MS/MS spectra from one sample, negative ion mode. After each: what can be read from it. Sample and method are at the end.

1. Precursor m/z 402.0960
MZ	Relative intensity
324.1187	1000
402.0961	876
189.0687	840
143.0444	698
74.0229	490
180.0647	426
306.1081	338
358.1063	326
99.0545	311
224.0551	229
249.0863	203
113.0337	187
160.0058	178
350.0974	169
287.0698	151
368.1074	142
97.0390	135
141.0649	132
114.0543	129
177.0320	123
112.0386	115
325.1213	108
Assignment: Losses from the precursor: H2S to 368.1074, CO2 to 358.1063. No confident formula. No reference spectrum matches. Retention 8.4 min. Collision energy 30.

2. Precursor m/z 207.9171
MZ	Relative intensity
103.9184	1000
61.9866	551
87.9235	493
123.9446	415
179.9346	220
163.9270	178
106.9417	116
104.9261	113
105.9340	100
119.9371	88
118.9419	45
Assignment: Likely inorganic or metal-containing ion. The spectrum may be mixed. Retention 8.4 min. Collision energy 30.

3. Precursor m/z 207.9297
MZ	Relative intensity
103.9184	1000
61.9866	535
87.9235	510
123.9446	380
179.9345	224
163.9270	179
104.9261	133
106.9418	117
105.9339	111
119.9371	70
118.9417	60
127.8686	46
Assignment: Likely inorganic or metal-containing ion. Retention 8.4 min. Collision energy 30.

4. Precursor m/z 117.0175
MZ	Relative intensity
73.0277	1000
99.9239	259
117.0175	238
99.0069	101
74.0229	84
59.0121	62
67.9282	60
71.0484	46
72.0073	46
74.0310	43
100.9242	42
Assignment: Likely inorganic or metal-containing ion. This scan alone may not settle the call. Retention 8.4 min. Collision energy 30.

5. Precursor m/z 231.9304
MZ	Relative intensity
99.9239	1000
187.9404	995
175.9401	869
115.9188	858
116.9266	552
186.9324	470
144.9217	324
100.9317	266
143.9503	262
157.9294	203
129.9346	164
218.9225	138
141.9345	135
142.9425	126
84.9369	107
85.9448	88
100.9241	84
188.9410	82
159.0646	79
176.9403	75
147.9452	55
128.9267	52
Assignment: Likely inorganic or metal-containing ion. Retention 8.4 min. Collision energy 30.

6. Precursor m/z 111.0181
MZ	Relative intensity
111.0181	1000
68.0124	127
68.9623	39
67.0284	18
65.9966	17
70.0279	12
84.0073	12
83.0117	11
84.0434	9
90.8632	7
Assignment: Losses from the precursor: HNCO to 68.0124, CO2 to 67.0284, CH3NO to 65.9966. No confident formula. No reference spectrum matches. Retention 8.4 min. Collision energy 30.

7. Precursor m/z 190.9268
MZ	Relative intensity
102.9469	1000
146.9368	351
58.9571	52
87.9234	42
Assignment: Likely inorganic or metal-containing ion. Retention 8.4 min. Collision energy 30.

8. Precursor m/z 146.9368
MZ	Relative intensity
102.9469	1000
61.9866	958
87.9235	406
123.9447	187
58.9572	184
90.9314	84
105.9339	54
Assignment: Likely inorganic or metal-containing ion. Retention 8.4 min. Collision energy 30.

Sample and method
Organism or sample type: Homo sapiens
Genotype: SIRT3 knockdown (shSIRT3)
Time: 72 h pyruvate deprivation
Strain: RKO
Method: negative mode, HSS T3 reversed phase
Material: colorectal cancer cells
Treatment: nicotinamide 10 mM for 6 h, then pyruvate deprivation
Data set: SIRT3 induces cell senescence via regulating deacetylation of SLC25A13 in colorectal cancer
